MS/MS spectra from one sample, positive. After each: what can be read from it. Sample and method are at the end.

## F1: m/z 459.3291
57.0707 [17] "C4H9+"; 59.0498 [17] "C3H7O+"; 69.0705 [10] "C5H9+"; 89.0603 [57] "C4H9O2+"; 129.0525 [54] "C4H10NaO3+"; 162.9510 [10]; 184.0732 [13]; 302.2165 [10]; 359.1686 [45]; 364.7839 [16]; 459.3297 [999] "C23H48NaO7+ (precursor)"
What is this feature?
Best ion formula, uncertain: C23H48NaO7+. Eluted at 1013 s.

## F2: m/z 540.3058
59.0500 [160] "C3H7O+"; 86.0969 [259] "C5H12N+"; 99.0443 [55] "C5H7O2+"; 101.0599 [61] "C5H9O2+"; 104.1074 [60] "C5H14NO+"; 117.0911 [47] "C6H13O2+"; 146.9817 [999] "C2H5NaO4P+"; 177.1644 [53] "C13H21+"; 243.2106 [47] "C18H27+"; 325.1145 [51]; 335.2578 [191] "C21H35O3+"; 357.2402 [208]; 481.2331 [235] "C23H39NaO7P+"
Which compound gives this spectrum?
Tentatively the lipid LPC 18:3 (C26H48NO7P, [M+Na]+). Eluted at 1014 s.

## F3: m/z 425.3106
57.0342 [77] "C3H5O+"; 59.0499 [999] "C3H7O+"; 85.0289 [85] "C4H5O2+"; 101.0601 [159] "C5H9O2+"; 117.0912 [172] "C6H13O2+"; 206.1042 [40]; 284.2585 [86]; 365.1932 [105]
Annotation?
Likely PPG (7), CC(O)COC(C)COC(C)COC(C)COC(C)COC(C)COC(C)CO (C21H44O8, [M+H]+). Class: Organooxygen compounds. Eluted at 1015 s.
Chance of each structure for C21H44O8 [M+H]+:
PPG (7), CC(O)COC(C)COC(C)COC(C)COC(C)COC(C)COC(C)CO 0.71
something else 0.29

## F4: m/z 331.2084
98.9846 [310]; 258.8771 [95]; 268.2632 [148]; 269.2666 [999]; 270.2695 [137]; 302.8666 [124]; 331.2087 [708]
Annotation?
Composition C15H32NaO6+; not identified further. Another ion of the same compound would help confirm this. Some main peaks are unassigned, so the spectrum may be mixed. Eluted at 1015 s.

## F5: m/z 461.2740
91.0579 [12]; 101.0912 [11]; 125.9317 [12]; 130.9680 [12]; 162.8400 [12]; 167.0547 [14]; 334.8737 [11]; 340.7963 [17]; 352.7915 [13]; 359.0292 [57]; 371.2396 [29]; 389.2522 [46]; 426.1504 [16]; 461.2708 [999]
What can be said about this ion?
Reads as siloxane background ion. A better scan would help confirm this. Eluted at 1016 s.

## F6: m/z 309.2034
57.0344 [54] "C3H5O+"; 59.0499 [671] "C3H7O+"; 107.0495 [31] "C7H7O+"; 111.0419 [51] "C4H8NaO2+"; 111.1170 [28] "C8H15+"; 117.0913 [87] "C6H13O2+"; 149.0597 [40]; 181.0859 [69]; 221.1513 [71] "C12H22NaO2+"; 294.8358 [55]; 309.2033 [999] "C16H30NaO4+ (precursor)"
Annotation?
[M+Na]+ of C16H30O4; best candidate, uncertain: 2,2,4-Trimethyl-1,3-pentadienol diisobutyrate, CC(C)C(=O)OCC(C)(C)C(OC(=O)C(C)C)C(C)C. Eluted at 1017 s.
Chance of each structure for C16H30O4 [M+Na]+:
2,2,4-Trimethyl-1,3-pentadienol diisobutyrate, CC(C)C(=O)OCC(C)(C)C(OC(=O)C(C)C)C(C)C 0.52
something else 0.48

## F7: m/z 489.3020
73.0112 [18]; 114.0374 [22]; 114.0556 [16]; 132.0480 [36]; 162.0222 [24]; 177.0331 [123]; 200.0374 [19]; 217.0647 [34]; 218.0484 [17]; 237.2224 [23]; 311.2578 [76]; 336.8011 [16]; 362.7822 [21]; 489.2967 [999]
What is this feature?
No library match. Formula: undetermined. Small ions: 114.0556 C5H8NO2+. Eluted at 1017 s.

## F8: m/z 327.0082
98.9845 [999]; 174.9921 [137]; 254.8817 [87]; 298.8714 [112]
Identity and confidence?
Best ion formula, uncertain: C9H19Cl3O4P+. Eluted at 1017 s.

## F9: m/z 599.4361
57.0342 [55] "C3H5O+"; 59.0499 [999] "C3H7O+"; 89.0602 [61] "C4H9O2+"; 101.0602 [229] "C5H9O2+"; 117.0914 [270] "C6H13O2+"
Which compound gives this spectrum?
[M+H]+ of C30H62O11; a weak lead is CC(O)COC(C)COC(C)COC(C)COC(C)COCC(C)OCC(C)OCC(C)OCC(C)OCC(C)O or something close to it. Class: Organooxygen compounds. Eluted at 1018 s.
Chance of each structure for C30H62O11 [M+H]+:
PPG (10), CC(O)COC(C)COC(C)COC(C)COC(C)COC(C)COC(C)COC(C)COC(C)COC(C)CO 0.30
CC(O)COC(C)COC(C)COC(C)COC(C)COCC(C)OCC(C)OCC(C)OCC(C)OCC(C)O 0.13
something else 0.57

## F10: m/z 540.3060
59.0499 [319] "C3H7O+"; 66.8843 [158]; 86.0969 [314] "C5H12N+"; 99.0442 [81] "C5H7O2+"; 101.0602 [110] "C5H9O2+"; 104.1073 [77] "C5H14NO+"; 117.0915 [78] "C6H13O2+"; 146.9817 [999] "C2H5NaO4P+"; 325.1164 [94]; 335.2574 [156] "C19H36NaO3+"; 357.2381 [203]; 481.2324 [301] "C23H39NaO7P+"
Which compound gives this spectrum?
Tentatively the lipid LPC 18:3 (C26H48NO7P, [M+Na]+). Eluted at 1020 s.

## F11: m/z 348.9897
57.0706 [107] "C4H9+"; 69.0707 [101] "C5H9+"; 89.0602 [58]; 136.0618 [192]; 139.0153 [430]; 196.9744 [159]; 212.8720 [46]; 215.0235 [105]; 272.8742 [248]; 272.9819 [999] "C6H13Cl2NaO4P+"; 290.2112 [63]; 348.9897 [739] "C9H18Cl3NaO4P+ (precursor)"
What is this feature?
Likely Tris(1-chloro-2-propyl)phosphate, CC(CCl)OP(=O)(OC(C)CCl)OC(C)CCl or a close isomer (C9H18Cl3O4P, [M+Na]+). Class: Organic phosphoric acids and derivatives. Eluted at 1020 s.
Chance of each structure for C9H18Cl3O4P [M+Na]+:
Tris(1-chloro-2-propyl)phosphate, CC(CCl)OP(=O)(OC(C)CCl)OC(C)CCl 0.47
Tris(3-chloropropyl) phosphate, O=P(OCCCCl)(OCCCCl)OCCCCl 0.09
Tris(2-chloropropyl) phosphate, CC(Cl)COP(=O)(OCC(C)Cl)OCC(C)Cl 0.06
bis(1-chloropropan-2-yl) 2-chloropropyl phosphate, CC(Cl)COP(=O)(OC(C)CCl)OC(C)CCl 0.05
something else 0.33

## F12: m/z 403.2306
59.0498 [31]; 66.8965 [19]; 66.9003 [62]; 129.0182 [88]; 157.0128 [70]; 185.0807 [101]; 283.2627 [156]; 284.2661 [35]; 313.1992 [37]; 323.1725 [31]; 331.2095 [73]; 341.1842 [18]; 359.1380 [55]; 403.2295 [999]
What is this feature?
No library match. Formula: undetermined. Small ions: 59.0498 C3H7O+. Eluted at 1020 s.

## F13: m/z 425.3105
57.0343 [79] "C3H5O+"; 59.0499 [999] "C3H7O+"; 66.9428 [51]; 85.0289 [74] "C4H5O2+"; 101.0600 [139] "C5H9O2+"; 117.0912 [220] "C6H13O2+"; 284.2578 [84]; 365.1933 [125]
Annotation?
Likely PPG (7), CC(O)COC(C)COC(C)COC(C)COC(C)COC(C)COC(C)CO (C21H44O8, [M+H]+). Class: Organooxygen compounds. Eluted at 1021 s.
Chance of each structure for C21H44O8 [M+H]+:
PPG (7), CC(O)COC(C)COC(C)COC(C)COC(C)COC(C)COC(C)CO 0.71
something else 0.29

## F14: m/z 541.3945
59.0499 [999] "C3H7O+"; 86.0969 [95]; 89.0601 [106] "C4H9O2+"; 101.0600 [189] "C5H9O2+"; 117.0911 [245] "C6H13O2+"; 146.9816 [312]; 482.2369 [73]
What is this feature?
Likely PPG (9), CC(O)COC(C)COC(C)COC(C)COC(C)COC(C)COC(C)COC(C)COC(C)CO or a close isomer (C27H56O10, [M+H]+). Class: Organooxygen compounds. Eluted at 1021 s.
Chance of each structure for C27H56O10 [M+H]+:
PPG (9), CC(O)COC(C)COC(C)COC(C)COC(C)COC(C)COC(C)COC(C)COC(C)CO 0.44
something else 0.56

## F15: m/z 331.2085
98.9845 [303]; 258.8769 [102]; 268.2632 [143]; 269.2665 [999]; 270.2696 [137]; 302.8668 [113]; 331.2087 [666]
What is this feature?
Composition C15H32NaO6+; not identified further. Another ion of the same compound would help confirm this. Some main peaks are unassigned, so the spectrum may be mixed. Eluted at 1022 s.

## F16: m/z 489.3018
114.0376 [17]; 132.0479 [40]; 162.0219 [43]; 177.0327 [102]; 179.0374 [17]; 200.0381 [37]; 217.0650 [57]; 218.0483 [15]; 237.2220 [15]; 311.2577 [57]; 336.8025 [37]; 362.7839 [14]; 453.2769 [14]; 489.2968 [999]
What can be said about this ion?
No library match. Formula: undetermined. Eluted at 1022 s.

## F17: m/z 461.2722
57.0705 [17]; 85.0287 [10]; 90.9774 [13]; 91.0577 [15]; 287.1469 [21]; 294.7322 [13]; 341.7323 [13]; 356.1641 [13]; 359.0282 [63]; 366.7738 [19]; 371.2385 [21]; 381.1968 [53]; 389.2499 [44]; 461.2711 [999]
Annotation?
Best ion formula, uncertain: C21H42NaO9+. A better scan would help confirm this. Eluted at 1023 s.

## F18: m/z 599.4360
57.0342 [109] "C3H5O+"; 59.0499 [999] "C3H7O+"; 89.0601 [117] "C4H9O2+"; 101.0600 [212] "C5H9O2+"; 117.0913 [195] "C6H13O2+"
What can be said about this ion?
[M+H]+ of C30H62O11; a weak lead is CC(O)COC(C)COC(C)COC(C)COC(C)COCC(C)OCC(C)OCC(C)OCC(C)OCC(C)O or something close to it. Class: Organooxygen compounds. Eluted at 1024 s.
Chance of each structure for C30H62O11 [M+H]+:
PPG (10), CC(O)COC(C)COC(C)COC(C)COC(C)COC(C)COC(C)COC(C)COC(C)COC(C)CO 0.30
CC(O)COC(C)COC(C)COC(C)COC(C)COCC(C)OCC(C)OCC(C)OCC(C)OCC(C)O 0.13
something else 0.57

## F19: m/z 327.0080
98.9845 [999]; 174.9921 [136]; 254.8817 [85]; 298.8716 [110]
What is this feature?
Best ion formula, uncertain: C9H19Cl3O4P+. Eluted at 1024 s.

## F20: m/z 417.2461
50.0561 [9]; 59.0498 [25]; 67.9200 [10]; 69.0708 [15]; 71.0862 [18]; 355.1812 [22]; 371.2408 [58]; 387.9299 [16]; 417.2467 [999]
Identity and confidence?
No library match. Formula: undetermined. Neutral losses: CH2O2 to 371.2408. Small ions: 71.0862 C5H11+, 59.0498 C3H7O+. Eluted at 1025 s.

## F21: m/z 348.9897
71.0862 [93] "C5H11+"; 89.0602 [42]; 101.0603 [50]; 136.0617 [215]; 139.0155 [454]; 196.9736 [184] "C3H8ClNaO4P+"; 210.8745 [41]; 215.0238 [47]; 272.8730 [214]; 272.9821 [999]; 348.9905 [685] "C9H18Cl3NaO4P+ (precursor)"
Which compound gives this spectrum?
Likely Tris(1-chloro-2-propyl)phosphate, CC(CCl)OP(=O)(OC(C)CCl)OC(C)CCl or a close isomer (C9H18Cl3O4P, [M+Na]+). Class: Organic phosphoric acids and derivatives. Eluted at 1026 s.
Chance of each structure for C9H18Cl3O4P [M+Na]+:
Tris(1-chloro-2-propyl)phosphate, CC(CCl)OP(=O)(OC(C)CCl)OC(C)CCl 0.47
Tris(3-chloropropyl) phosphate, O=P(OCCCCl)(OCCCCl)OCCCCl 0.09
Tris(2-chloropropyl) phosphate, CC(Cl)COP(=O)(OCC(C)Cl)OCC(C)Cl 0.06
bis(1-chloropropan-2-yl) 2-chloropropyl phosphate, CC(Cl)COP(=O)(OC(C)CCl)OC(C)CCl 0.05
something else 0.33

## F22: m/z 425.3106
57.0343 [87] "C3H5O+"; 59.0499 [999] "C3H7O+"; 85.0287 [58] "C4H5O2+"; 101.0602 [146] "C5H9O2+"; 117.0913 [200] "C6H13O2+"; 284.2581 [79]; 365.1925 [146]
What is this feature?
Likely PPG (7), CC(O)COC(C)COC(C)COC(C)COC(C)COC(C)COC(C)CO (C21H44O8, [M+H]+). Class: Organooxygen compounds. Eluted at 1027 s.
Chance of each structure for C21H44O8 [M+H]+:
PPG (7), CC(O)COC(C)COC(C)COC(C)COC(C)COC(C)COC(C)CO 0.71
something else 0.29

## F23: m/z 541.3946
57.0343 [49] "C3H5O+"; 59.0499 [999] "C3H7O+"; 86.0972 [43]; 89.0603 [110] "C4H9O2+"; 101.0604 [157] "C5H9O2+"; 117.0914 [191] "C6H13O2+"; 146.9818 [202]
Which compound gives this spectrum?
Likely PPG (9), CC(O)COC(C)COC(C)COC(C)COC(C)COC(C)COC(C)COC(C)COC(C)CO or a close isomer (C27H56O10, [M+H]+). Class: Organooxygen compounds. Eluted at 1027 s.
Chance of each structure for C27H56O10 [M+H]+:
PPG (9), CC(O)COC(C)COC(C)COC(C)COC(C)COC(C)COC(C)COC(C)COC(C)CO 0.44
something else 0.56

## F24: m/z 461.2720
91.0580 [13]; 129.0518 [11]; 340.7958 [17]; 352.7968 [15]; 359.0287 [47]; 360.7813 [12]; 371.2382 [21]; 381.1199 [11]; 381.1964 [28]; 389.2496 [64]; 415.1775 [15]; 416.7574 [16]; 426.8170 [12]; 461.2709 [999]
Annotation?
Best ion formula, uncertain: C21H42NaO9+. A better scan would help confirm this. Eluted at 1029 s.

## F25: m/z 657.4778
59.0499 [999] "C3H7O+"; 89.0602 [74] "C4H9O2+"; 101.0603 [170] "C5H9O2+"; 117.0914 [260] "C6H13O2+"; 268.2641 [78]; 485.1323 [41]
What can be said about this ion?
[M+H]+ of C33H68O12; best candidate, uncertain: PPG (11), CC(O)COC(C)COC(C)COC(C)COC(C)COC(C)COC(C)COC(C)COC(C)COC(C)COC(C)CO. Class: Organooxygen compounds. Eluted at 1029 s.
Chance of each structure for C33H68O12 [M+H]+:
PPG (11), CC(O)COC(C)COC(C)COC(C)COC(C)COC(C)COC(C)COC(C)COC(C)COC(C)COC(C)CO 0.68
something else 0.32

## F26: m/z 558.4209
57.0342 [120] "C3H5O+"; 59.0499 [999] "C3H7O+"; 86.0968 [62]; 104.1076 [64]; 115.0760 [51] "C6H11O2+"; 117.0911 [324] "C6H13O2+"; 319.1426 [65]; 502.2085 [135]; 503.2109 [45]
What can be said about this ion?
[M+NH4]+ of C27H56O10; best candidate, uncertain: PPG (9), CC(O)COC(C)COC(C)COC(C)COC(C)COC(C)COC(C)COC(C)COC(C)CO. Class: Organooxygen compounds. Eluted at 1031 s.
Chance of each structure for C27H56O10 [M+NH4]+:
PPG (9), CC(O)COC(C)COC(C)COC(C)COC(C)COC(C)COC(C)COC(C)COC(C)CO 0.56
something else 0.44

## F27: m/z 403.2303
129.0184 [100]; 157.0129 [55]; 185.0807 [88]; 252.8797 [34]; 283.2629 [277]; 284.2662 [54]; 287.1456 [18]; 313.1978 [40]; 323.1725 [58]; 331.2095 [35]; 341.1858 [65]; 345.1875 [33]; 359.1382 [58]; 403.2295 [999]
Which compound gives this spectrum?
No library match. Formula: undetermined. Small ions: 129.0184 C5H5O4+. Eluted at 1031 s.

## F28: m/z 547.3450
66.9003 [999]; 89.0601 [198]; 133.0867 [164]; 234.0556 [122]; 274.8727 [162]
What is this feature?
Composition C26H52NaO10+; not identified further. Another ion of the same compound would help confirm this. Eluted at 1031 s.

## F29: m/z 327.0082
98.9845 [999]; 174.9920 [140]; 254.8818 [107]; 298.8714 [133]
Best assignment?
Best ion formula, uncertain: C9H19Cl3O4P+. Class: Organic phosphoric acids and derivatives. Eluted at 1033 s.
Chance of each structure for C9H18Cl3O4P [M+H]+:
Tris(1-chloro-2-propyl)phosphate, CC(CCl)OP(=O)(OC(C)CCl)OC(C)CCl 0.22
something else 0.78

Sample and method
Organism or sample type: Bathymodiolus brooksi
Instrument: Q Exactive
Preparation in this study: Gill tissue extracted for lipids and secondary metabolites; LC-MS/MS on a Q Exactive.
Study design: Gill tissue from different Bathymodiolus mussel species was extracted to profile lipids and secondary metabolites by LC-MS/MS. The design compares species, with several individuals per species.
Material: gill tissue
Dataset: Bathymodiolus comp
Accession: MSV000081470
